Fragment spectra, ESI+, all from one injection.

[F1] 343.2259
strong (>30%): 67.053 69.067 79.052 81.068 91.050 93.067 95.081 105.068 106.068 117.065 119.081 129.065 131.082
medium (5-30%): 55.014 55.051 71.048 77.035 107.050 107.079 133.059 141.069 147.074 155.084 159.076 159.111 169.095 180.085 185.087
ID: The ion is C22H31O3+. Some main peaks are unassigned, so the spectrum may be mixed. RT 2.9 min.

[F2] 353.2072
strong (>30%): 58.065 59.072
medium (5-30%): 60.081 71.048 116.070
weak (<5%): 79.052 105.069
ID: Low-mass fragments fit 116.070 C5H10NO2+, 60.081 C3H10N+, 58.065 C3H8N+. Formula: undetermined. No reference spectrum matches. RT 2.2 min.

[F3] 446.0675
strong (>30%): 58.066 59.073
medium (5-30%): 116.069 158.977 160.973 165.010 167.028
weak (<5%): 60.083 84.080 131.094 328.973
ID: Low-mass fragments fit 116.069 C5H10NO2+, 58.066 C3H8N+. Formula: undetermined. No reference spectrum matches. RT 2.7 min.

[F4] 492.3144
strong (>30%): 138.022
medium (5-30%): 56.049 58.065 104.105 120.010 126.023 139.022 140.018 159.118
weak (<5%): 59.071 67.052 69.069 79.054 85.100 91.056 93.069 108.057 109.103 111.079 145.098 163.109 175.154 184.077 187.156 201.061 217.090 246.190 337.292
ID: Low-mass fragments fit 58.065 C3H8N+, 56.049 C3H6N+. Formula: undetermined. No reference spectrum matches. RT 2.5 min.

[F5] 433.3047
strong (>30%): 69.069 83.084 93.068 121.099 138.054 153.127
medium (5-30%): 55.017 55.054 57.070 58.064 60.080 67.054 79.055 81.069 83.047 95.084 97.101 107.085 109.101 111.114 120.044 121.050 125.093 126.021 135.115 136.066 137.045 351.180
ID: Low-mass fragments fit 97.101 C7H13+, 83.084 C6H11+, 79.055 C6H7+, 69.069 C5H9+, 67.054 C5H7+, 60.080 C3H10N+, 58.064 C3H8N+, 57.070 C4H9+, 55.054 C4H7+, 55.017 C3H3O+. Candidate ion formulas, none certain: C25H41N2O4+ (score 0.43, explains 86%). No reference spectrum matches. RT 2.7 min.

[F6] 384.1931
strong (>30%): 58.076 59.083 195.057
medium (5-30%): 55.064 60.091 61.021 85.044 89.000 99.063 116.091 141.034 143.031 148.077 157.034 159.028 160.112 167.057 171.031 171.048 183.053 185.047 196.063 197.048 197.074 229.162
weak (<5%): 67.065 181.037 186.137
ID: Mass differences fit C12H20O10 to 60.091. Low-mass fragments fit 160.112 C11H14N+. Formula: undetermined. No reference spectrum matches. RT 2.3 min.

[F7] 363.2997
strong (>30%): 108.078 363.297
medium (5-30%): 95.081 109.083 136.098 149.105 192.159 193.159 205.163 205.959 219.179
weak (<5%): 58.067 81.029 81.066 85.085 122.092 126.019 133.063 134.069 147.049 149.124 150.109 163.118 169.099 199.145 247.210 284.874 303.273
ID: Low-mass fragments fit 126.019 C5H4NO3+. Formula: undetermined. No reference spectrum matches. RT 2.6 min.

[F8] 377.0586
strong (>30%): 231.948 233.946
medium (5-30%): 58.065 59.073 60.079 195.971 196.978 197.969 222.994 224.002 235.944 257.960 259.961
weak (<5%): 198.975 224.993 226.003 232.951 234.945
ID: Likely inorganic or metal-containing ion. RT 2.3 min.

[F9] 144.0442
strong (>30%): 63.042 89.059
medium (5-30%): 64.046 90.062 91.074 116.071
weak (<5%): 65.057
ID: The ion is C9H6NO+. A better scan would help confirm this. Some main peaks are unassigned, so the spectrum may be mixed. RT 2.1 min.

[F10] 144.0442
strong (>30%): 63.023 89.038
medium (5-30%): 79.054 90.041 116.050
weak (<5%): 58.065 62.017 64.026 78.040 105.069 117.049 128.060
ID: Candidate ion formulas, none certain: C9H6NO+ (score 0.85, explains 43%). If C9H6NO+: fragment formulas: 116.050 C8H6N+, 89.038 C7H5+, 63.023 C5H3+. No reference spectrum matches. RT 2.7 min.

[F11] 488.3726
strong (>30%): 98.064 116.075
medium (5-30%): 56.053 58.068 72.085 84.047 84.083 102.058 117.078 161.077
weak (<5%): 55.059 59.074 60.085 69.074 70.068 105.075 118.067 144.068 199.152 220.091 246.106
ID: Best ion formula, uncertain: C30H50NO4+. Some main peaks are unassigned, so the spectrum may be mixed. RT 2.7 min.

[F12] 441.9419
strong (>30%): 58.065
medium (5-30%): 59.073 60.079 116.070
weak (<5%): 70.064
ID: Low-mass fragments fit 116.070 C5H10NO2+, 58.065 C3H8N+. Formula: undetermined. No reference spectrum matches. RT 2.2 min.

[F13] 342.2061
strong (>30%): 58.065 [C3H8N+] 155.084 [C12H11+] 165.069 [C13H9+]
medium (5-30%): 55.018 [C3H3O+] 59.072 60.080 [C3H10N+] 102.056 [C4H8NO2+] 130.086 [C6H12NO2+] 153.069 [C12H9+] 156.087 166.076 167.084 181.061 181.100 [C14H13+] 182.065 183.078 191.083 209.093
weak (<5%): 56.050 [C3H6N+] 73.025 91.054 [C7H7+] 95.080 129.068 169.096 189.103 210.094
ID: Best ion formula, uncertain: C21H28NO3+. RT 2.2 min.

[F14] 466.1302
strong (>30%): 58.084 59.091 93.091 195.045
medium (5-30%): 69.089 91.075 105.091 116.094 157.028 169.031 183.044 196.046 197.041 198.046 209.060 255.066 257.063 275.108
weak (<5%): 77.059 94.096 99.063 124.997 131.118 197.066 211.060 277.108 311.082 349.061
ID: Low-mass fragments fit 105.091 C5H13O2+, 91.075 C4H11O2+. Formula: undetermined. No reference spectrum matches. RT 2.6 min.

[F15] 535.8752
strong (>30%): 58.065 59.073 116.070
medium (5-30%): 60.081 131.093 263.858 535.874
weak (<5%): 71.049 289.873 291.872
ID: Low-mass fragments fit 116.070 C5H10NO2+, 60.081 C3H10N+, 58.065 C3H8N+. Formula: undetermined. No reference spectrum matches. RT 2.3 min.

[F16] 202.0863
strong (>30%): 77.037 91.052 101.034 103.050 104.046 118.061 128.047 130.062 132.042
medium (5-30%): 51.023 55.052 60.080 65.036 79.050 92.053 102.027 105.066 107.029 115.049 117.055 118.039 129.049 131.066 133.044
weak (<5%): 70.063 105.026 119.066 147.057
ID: Best ion formula, uncertain: C12H12NO2+. This spectrum alone may not be enough to confirm it. Some main peaks are unassigned, so the spectrum may be mixed. RT 2.4 min.

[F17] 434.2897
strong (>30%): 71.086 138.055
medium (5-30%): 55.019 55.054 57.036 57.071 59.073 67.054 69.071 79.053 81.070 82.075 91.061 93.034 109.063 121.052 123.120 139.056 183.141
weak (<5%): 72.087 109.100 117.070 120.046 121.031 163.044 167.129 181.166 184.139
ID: Low-mass fragments fit 71.086 C5H11+, 69.071 C5H9+, 67.054 C5H7+, 57.071 C4H9+, 55.054 C4H7+, 55.019 C3H3O+. Formula: undetermined. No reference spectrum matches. RT 2.9 min.

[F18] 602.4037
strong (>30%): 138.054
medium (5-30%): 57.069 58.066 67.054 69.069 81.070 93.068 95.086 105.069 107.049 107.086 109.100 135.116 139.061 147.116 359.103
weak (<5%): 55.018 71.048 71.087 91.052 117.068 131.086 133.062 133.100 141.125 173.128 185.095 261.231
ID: Low-mass fragments fit 107.086 C8H11+, 95.086 C7H11+, 69.069 C5H9+, 67.054 C5H7+, 58.066 C3H8N+, 57.069 C4H9+. Formula: undetermined. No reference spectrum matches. RT 2.9 min.

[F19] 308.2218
strong (>30%): 58.065 [C3H8N+] 59.072 105.070 [C8H9+] 116.072 119.086 [C9H11+] 133.102 [C10H13+] 147.080 [C10H11O+]
medium (5-30%): 55.056 59.052 60.082 [C3H10N+] 69.068 74.058 [C3H8NO+] 91.055 [C7H7+] 93.070 [C7H9+] 103.053 [C8H7+] 107.050 [C7H7O+] 117.067 121.064 [C8H9O+] 131.088 134.102 135.080 [C9H11O+] 148.084 149.097 [C10H13O+] 162.050 162.095 163.112 [C11H15O+] 189.126 [C13H17O+]
weak (<5%): 95.046
ID: Best ion formula, uncertain: C18H30NO3+. RT 2.2 min.

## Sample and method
Study organism: Marine sponges, algae and tunicates
Study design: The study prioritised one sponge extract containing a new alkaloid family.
This injection: extract: n-BuOH partition of EtOH extract; method: UPLC-QTOF MS/MS, Agilent 6545; material: marine sponge n-BuOH extract
Study: Marine Specimens Lab
Accession: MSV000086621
